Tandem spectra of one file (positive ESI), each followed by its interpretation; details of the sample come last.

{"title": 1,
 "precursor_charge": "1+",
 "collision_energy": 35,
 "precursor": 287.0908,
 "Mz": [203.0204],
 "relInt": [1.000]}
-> Best ion formula, uncertain: C16H15O5+. This scan alone may not settle the call. Much of the strong signal is not assigned to this ion. It comes off at 4521 s.

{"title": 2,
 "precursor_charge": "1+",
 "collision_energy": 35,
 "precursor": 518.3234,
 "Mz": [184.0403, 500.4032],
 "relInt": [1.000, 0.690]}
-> Tentatively the lipid LPC 18:3 (C26H48NO7P, [M+H]+). This scan alone may not settle the call. Confidence 0.57. The spectrum may be mixed. It comes off at 4605 s.

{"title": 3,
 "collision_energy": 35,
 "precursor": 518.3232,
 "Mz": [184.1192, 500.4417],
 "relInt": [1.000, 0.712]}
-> Best ion formula, uncertain: C26H49NO7P+. This scan alone may not settle the call. Much of the strong signal is not assigned to this ion. The spectrum may be mixed. It comes off at 4608 s.

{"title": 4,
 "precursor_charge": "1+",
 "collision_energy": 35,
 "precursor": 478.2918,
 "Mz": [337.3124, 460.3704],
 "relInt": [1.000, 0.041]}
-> Best ion formula, uncertain: C23H45NO7P+. This scan alone may not settle the call. It comes off at 4678 s.

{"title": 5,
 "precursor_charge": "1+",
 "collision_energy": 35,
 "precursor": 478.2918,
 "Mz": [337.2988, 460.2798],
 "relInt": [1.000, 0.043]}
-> Tentatively the lipid LPE 18:2 (C23H44NO7P, [M+H]+). This scan alone may not settle the call. Confidence 0.69. It comes off at 4682 s.

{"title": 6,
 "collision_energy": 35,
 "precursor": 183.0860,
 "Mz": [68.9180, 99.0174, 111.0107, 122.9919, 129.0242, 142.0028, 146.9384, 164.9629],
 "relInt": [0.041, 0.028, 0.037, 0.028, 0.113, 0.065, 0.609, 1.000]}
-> Best ion formula, uncertain: C6H15O6+. Much of the strong signal is not assigned to this ion. It comes off at 4760 s.

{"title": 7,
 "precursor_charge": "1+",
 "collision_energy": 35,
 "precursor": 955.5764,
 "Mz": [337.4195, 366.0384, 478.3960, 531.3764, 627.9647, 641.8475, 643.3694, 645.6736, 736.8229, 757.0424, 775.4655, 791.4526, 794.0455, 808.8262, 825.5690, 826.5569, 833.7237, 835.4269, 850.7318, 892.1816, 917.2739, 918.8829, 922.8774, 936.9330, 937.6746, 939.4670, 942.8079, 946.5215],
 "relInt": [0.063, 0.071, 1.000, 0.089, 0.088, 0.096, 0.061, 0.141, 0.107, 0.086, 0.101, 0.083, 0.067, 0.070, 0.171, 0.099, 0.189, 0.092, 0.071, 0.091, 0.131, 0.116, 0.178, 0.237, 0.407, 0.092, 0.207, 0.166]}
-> Best ion formula, uncertain: C46H89N2O14P2+. This ion alone may not settle the call. Much of the strong signal is not assigned to this ion. It comes off at 4782 s.

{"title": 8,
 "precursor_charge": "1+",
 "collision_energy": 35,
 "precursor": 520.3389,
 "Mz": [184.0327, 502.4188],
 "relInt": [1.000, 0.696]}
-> Best ion formula, uncertain: C26H51NO7P+. This scan alone may not settle the call. It comes off at 4865 s.

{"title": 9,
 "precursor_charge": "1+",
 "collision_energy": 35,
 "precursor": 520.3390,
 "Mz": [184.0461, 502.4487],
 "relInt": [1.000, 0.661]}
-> Best ion formula, uncertain: C26H51NO7P+. This scan alone may not settle the call. It comes off at 4867 s.

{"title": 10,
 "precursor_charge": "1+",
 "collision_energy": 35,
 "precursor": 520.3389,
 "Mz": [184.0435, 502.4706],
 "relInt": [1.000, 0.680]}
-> Best ion formula, uncertain: C26H51NO7P+. This scan alone may not settle the call. Confidence 0.83. It comes off at 4869 s.

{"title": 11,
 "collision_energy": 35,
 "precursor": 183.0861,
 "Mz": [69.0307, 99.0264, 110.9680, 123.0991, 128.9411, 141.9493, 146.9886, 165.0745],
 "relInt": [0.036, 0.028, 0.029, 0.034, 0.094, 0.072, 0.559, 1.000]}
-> Reads as inorganic or metal-containing ion. This scan alone may not settle the call. Confidence 0.78. The spectrum may be mixed. It comes off at 4870 s.

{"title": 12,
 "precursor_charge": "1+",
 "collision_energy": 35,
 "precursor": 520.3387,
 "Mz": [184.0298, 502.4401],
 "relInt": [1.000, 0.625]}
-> Best ion formula, uncertain: C26H51NO7P+. This scan alone may not settle the call. It comes off at 4871 s.

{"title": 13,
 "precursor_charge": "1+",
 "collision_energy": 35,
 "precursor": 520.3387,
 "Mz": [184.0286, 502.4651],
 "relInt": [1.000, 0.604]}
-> Best ion formula, uncertain: C26H51NO7P+. This scan alone may not settle the call. Confidence 0.81. It comes off at 4872 s.

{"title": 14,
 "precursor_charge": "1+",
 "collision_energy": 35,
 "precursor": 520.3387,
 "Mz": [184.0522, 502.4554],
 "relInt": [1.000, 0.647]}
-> Best ion formula, uncertain: C26H51NO7P+. This scan alone may not settle the call. Confidence 0.81. It comes off at 4874 s.

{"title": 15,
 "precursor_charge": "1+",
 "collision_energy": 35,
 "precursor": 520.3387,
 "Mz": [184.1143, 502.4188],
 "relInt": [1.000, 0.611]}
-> Best ion formula, uncertain: C26H51NO7P+. This scan alone may not settle the call. Much of the strong signal is not assigned to this ion. It comes off at 4876 s.

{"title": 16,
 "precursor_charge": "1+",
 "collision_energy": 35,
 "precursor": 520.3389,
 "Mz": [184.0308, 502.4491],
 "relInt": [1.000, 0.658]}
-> Best ion formula, uncertain: C26H51NO7P+. This scan alone may not settle the call. Confidence 0.81. It comes off at 4878 s.

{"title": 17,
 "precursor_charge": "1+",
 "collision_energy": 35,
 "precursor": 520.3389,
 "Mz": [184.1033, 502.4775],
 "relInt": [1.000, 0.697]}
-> Best ion formula, uncertain: C26H51NO7P+. This scan alone may not settle the call. Much of the strong signal is not assigned to this ion. It comes off at 4879 s.

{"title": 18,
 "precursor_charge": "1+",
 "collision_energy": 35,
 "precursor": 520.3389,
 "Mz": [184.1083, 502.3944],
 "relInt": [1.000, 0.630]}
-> Best ion formula, uncertain: C26H51NO7P+. This scan alone may not settle the call. It comes off at 4881 s.

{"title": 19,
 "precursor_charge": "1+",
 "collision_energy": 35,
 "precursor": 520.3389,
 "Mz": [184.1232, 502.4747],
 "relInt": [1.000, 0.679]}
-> Best ion formula, uncertain: C26H51NO7P+. This scan alone may not settle the call. It comes off at 4882 s.

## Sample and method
Listed for the study as a whole: Petroselinum crispum, blank sample
Acquired on: LTQ-FT (Thermo Fisher Scientific)
This injection: treatment: cultivation shelf grown, 34S labeled; organism: Petroselinum crispum; tissue: root
Project: LC-MS analysis of parsley
